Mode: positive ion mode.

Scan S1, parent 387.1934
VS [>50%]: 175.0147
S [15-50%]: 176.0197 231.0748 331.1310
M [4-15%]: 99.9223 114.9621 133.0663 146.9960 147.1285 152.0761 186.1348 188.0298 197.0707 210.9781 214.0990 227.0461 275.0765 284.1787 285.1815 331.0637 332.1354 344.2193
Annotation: C21H27N2O5+; most likely C21H26N2O5 as [M+H]+. No structure assigned. A better scan would help confirm this. Confidence 0.81. Retention time: 5.5 min.
Peak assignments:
- 231.0748: C12H11N2O3+
- 227.0461: C12H7N2O3+
- 197.0707: C12H9N2O+

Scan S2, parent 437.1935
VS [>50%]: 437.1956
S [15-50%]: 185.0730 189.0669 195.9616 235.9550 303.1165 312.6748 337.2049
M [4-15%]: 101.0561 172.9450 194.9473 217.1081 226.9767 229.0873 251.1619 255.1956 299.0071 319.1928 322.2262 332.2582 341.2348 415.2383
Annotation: Tentative composition C24H30NaO6+. A better scan would help confirm this. Some main peaks are unassigned, so the spectrum may be mixed. Retention time: 5.0 min.

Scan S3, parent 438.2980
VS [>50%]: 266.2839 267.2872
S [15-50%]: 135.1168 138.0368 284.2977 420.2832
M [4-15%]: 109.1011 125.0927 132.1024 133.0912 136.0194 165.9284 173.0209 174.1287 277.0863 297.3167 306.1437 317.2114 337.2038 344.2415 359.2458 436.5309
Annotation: Tentative composition C21H45NO6P+. Retention time: 6.4 min.

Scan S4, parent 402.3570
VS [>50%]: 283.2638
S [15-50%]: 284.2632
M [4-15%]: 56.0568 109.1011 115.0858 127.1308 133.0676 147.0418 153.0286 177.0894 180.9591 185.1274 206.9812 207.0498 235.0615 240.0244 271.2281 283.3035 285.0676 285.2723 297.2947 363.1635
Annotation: Tentative composition C23H48NO4+. Confidence 0.59. Retention time: 6.4 min.
Peak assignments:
- 283.2638: C18H35O2+
- 271.2281: C16H31O3+
- 109.1011: C8H13+

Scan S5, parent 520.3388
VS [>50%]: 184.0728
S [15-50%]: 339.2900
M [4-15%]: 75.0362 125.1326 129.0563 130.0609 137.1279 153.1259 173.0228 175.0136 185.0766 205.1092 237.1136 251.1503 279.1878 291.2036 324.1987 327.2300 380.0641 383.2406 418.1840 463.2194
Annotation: Tentatively the lipid LPC 18:2 (C26H50NO7P, [M+H]+). Confidence 0.57. Retention time: 6.0 min.
Peak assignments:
- 339.2900: C21H39O3+
- 327.2300: C15H36O5P+
- 184.0728: C5H15NO4P+
- 125.1326: C9H17+

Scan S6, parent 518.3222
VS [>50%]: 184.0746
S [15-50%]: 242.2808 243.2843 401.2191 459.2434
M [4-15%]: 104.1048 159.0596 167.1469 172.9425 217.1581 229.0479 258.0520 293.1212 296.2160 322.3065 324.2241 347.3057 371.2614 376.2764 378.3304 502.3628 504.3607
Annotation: Tentative composition C24H50NNaO7P+. Retention time: 6.4 min.

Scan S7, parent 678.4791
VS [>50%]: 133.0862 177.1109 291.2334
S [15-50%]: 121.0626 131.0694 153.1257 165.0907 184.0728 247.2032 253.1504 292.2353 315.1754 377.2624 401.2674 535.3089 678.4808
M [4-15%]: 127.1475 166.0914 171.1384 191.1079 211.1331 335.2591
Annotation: Low-mass fragments fit 171.1384 C10H19O2+, 133.0862 C6H13O3+, 127.1475 C9H19+. Often a marker: 133.0862 (polyethylene glycol unit); isomers are possible. Retention time: 6.7 min.

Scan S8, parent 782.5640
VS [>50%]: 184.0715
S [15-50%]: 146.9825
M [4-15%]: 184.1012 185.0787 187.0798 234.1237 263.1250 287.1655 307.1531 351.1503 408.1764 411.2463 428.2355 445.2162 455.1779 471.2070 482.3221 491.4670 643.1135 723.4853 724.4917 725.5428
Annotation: Tentative composition C44H81NO8P+. A better scan would help confirm this. Retention time: 6.4 min.

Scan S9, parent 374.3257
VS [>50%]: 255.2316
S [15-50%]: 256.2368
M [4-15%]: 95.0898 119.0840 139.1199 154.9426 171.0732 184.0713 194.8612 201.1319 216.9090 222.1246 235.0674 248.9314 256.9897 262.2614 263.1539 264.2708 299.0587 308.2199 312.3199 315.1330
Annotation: Tentative composition C21H44NO4+. Confidence 0.81. Retention time: 5.9 min.
Peak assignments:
- 255.2316: C16H31O2+

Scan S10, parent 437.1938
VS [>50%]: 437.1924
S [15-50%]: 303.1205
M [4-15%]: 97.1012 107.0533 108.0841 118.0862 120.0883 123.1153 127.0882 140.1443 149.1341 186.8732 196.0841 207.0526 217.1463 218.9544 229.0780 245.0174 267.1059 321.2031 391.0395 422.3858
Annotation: Tentative composition C24H30NaO6+. A better scan would help confirm this. Retention time: 5.5 min.

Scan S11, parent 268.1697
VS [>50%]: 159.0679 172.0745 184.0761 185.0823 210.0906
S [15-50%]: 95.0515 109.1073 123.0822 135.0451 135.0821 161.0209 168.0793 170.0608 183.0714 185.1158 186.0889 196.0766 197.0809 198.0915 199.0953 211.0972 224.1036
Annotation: Candidate ion formulas, none certain: C18H22NO+, score 0.91. Top candidate: [M+H]+ of C18H21NO. Under C18H22NO+: main product ions: 210.0906 C14H12NO+, 198.0915 C13H12NO+, 196.0766 C13H10NO+, 184.0761 C12H10NO+, 172.0745 C11H10NO+, 170.0608 C11H8NO+. Retention time: 5.4 min.

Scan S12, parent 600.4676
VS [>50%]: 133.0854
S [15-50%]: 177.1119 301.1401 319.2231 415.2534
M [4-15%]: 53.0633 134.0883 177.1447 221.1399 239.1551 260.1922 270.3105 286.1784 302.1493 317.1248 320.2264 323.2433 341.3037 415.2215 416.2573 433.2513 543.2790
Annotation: Tentatively Polidocanol, CCCCCCCCCCCCOCCOCCOCCOCCOCCOCCOCCOCCOCCO or a related isomer (C30H62O10, [M+NH4]+). Likely class: Organooxygen compounds. Confidence 0.56. Retention time: 6.7 min.
Possible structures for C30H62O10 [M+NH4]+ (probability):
- 56% Polidocanol, CCCCCCCCCCCCOCCOCCOCCOCCOCCOCCOCCOCCOCCO
- 11% CCCCCCCCCCCCC(O)COCCOCCOCCOCCOCCOCCOCCOCCO
- 9% CCCCCCOCCOCCOCCOCCOCCOCCOCCOCCOCCOCCCCCC
- 6% CCCCCCCOCCOCCOCCOCCOCCOCCOCCOCCOCCOCCCCC
- 3% CCCCCCCCOCCOCCOCCOCCOCCOCCOCCOCCOCCOCCCC
- 15% none of these
Peak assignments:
- 415.2534: C18H39O10+
- 323.2433: C16H35O6+
- 286.1784: C18H24NO2+
- 221.1399: C13H19NO2+•
- 177.1119: C8H17O4+
- 133.0854: C6H13O3+

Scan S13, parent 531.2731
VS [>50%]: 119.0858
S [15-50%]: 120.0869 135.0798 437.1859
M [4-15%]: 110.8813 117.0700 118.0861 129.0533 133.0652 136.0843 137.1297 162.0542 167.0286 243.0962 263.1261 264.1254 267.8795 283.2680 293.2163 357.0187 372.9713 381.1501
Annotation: Low-mass fragments fit 119.0858 C9H11+, 118.0861 C5H12NO2+, 117.0700 C9H9+. Retention time: 5.6 min.

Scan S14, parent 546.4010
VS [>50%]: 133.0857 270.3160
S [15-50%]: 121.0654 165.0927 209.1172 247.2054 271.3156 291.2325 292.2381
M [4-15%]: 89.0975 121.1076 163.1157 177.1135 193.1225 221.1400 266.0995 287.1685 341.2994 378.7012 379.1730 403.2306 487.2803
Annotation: Tentative composition C29H56NO8+. Confidence 0.74. Retention time: 6.7 min.
Peak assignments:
- 403.2306: C20H35O8+
- 292.2381: C19H32O2+•
- 291.2325: C19H31O2+
- 270.3160: C18H40N+
- 247.2054: C17H27O+
- 209.1172: C12H17O3+
- 193.1225: C12H17O2+
- 121.0654: C8H9O+

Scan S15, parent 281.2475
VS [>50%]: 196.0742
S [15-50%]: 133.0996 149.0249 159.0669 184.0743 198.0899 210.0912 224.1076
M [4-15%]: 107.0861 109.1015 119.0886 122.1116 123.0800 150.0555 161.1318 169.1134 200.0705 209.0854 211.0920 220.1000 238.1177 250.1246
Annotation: Tentative composition C18H33O2+. Some main peaks are unassigned, so the spectrum may be mixed. Retention time: 5.5 min.

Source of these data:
Organism listed for the study: Pseudomonas aeruginosa group
Instrument: maXis
Health: cystic fibrosis
Setting: pH 85
Material: sputum culture in artificial CF medium
Project: WinCF pH Experiments
Keywords: cystic fibrosis
Repository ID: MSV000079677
